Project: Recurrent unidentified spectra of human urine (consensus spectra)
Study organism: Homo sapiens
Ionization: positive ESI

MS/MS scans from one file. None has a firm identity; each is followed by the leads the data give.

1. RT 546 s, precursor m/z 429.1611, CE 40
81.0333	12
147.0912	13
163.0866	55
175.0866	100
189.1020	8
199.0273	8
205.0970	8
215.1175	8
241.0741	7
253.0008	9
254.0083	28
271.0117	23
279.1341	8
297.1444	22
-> Low-mass fragments fit 163.0866 C9H11N2O+, 81.0333 C5H5O+. No formula scored well. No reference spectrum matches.

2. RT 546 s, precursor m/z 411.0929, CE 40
100.0759	3
189.0914	3
193.0500	17	C10H9O4+
235.0606	100	C12H11O5+
-> C18H19O11+; most likely C18H18O11 as [M+H]+. No structure assigned.

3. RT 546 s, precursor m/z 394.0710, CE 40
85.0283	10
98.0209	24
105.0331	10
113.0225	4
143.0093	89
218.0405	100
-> C17H18N3O4S2+; most likely C17H17N3O4S2 as [M+H]+. No structure assigned. Likely class: Benzothiazepines. What was isolated is the M+2 isotope of that ion.

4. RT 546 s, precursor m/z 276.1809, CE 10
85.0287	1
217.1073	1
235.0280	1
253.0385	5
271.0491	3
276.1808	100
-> Ion formula probably C13H26NO5+. This scan alone may not settle the call.

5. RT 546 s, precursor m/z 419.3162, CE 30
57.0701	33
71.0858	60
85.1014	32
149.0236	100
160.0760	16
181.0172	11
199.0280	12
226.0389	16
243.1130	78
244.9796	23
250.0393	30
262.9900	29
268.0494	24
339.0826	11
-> C26H43O4+; most likely C26H42O4 as [M+H]+. No structure assigned. Some main peaks are unassigned, so the spectrum may be mixed.

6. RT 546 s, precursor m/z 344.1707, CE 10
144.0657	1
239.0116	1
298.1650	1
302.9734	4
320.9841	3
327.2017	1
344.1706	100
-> Ion formula C16H26NO7+; adduct and structure open. This scan alone may not settle the call.

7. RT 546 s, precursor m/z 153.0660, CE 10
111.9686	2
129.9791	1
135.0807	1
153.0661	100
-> C7H9N2O2+; most likely C7H8N2O2 as [M+H]+. No structure assigned.

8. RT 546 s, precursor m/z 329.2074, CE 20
144.1022	1	C7H14NO2+
153.1025	1	C8H13N2O+
162.1128	6	C7H16NO3+
168.1022	12	C9H14NO2+
186.1128	10	C9H16NO3+
208.0059	2
263.9932	1
270.1340	12	C13H20NO5+ (loss of C3H9N)
288.0039	1
306.0147	1
329.2075	100	C16H29N2O5+ precursor
-> Ion formula probably C16H29N2O5+.
Chance of each structure for C16H28N2O5 [M+H]+: 14% C[N+](C)(C)CC(CC(=O)[O-])OC(=O)CCC(=O)N1CCCCC1 (in silico); 86% not listed

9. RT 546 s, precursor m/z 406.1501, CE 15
230.1178	39	C14H16NO2+
231.0631	2
406.1498	100	C20H24NO8+ precursor
-> Ion formula probably C20H24NO8+.

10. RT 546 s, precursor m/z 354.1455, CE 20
58.0653	1	C3H8N+
121.0285	1	C7H5O2+
141.0911	1	C8H13O2+
232.9722	1
262.1109	1	C17H14N2O+•
274.0407	1
308.9001	1
354.1453	100	C19H20N3O4+ precursor
-> C19H20N3O4+; most likely C19H19N3O4 as [M+H]+. No structure assigned. This scan alone may not settle the call.
Chance of each structure for C19H19N3O4 [M+H]+: 21% O=C(COc1ccccc1C(=O)Nc1ccccc1)NC(=O)NC1CC1; 5% CCNC(=O)COc1ccccc1-c1nc(-c2ccc(OC)cc2)no1; 74% not listed

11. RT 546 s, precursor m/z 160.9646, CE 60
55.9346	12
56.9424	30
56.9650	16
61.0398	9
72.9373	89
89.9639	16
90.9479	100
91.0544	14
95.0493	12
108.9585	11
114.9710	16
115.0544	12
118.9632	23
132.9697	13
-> Likely inorganic or metal-containing ion.

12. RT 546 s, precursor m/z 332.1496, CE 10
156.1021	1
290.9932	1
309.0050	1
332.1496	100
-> Ion formula C18H22NO5+; adduct and structure open. This scan alone may not settle the call.

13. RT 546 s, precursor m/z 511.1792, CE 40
201.0196	3
204.0883	11	C9H10N5O+
216.0883	100	C10H10N5O+
230.1038	5	C11H12N5O+
240.0883	7	C12H10N5O+
246.0991	9	C11H12N5O2+
258.0992	12	C12H12N5O2+
283.0942	3
286.0938	69	C13H12N5O3+
315.1203	5	C14H15N6O3+
333.1312	3
347.1106	5	C14H15N6O5+
361.1262	4	C15H17N6O5+
379.1365	16	C15H19N6O6+
-> [M+H]+ of C20H26N6O10; a weak lead is COC(=O)NC(C(=O)O)C(O)Cc1c(C)nc2n(C)c3c(ncn3C3OC(CO)C(O)C3O)c(=O)n12 or something close to it. Likely class: Purine nucleosides.
Chance of each structure for C20H26N6O10 [M+H]+: 40% COC(=O)NC(C(=O)O)C(O)Cc1c(C)nc2n(C)c3c(ncn3C3OC(CO)C(O)C3O)c(=O)n12; 60% not listed

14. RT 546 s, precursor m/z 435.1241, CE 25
142.0477	100	C4H9NNaO3+
158.0440	28	C5H5N5Na+
168.0271	13	C5H7NNaO4+
184.0233	4
290.0864	97	C10H13N5NaO4+
303.0817	10	C10H12N6NaO4+
316.0657	45	C11H11N5NaO5+
435.1237	17	C15H20N6NaO8+ precursor
-> Likely N6-Threonylcarbamoyladenosine, CC(O)C(NC(=O)Nc1ncnc2c1ncn2C1OC(CO)C(O)C1O)C(=O)O (C15H20N6O8, [M+Na]+). Likely class: Purine nucleosides.
Chance of each structure for C15H20N6O8 [M+Na]+: 75% N6-Threonylcarbamoyladenosine, CC(O)C(NC(=O)Nc1ncnc2c1ncn2C1OC(CO)C(O)C1O)C(=O)O; 25% not listed

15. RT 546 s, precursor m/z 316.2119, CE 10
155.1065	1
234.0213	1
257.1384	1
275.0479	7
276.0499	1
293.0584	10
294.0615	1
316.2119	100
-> Precursor loses C3H9N to 257.1384. Low-mass fragments fit 155.1065 C9H15O2+. No formula scored well. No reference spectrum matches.
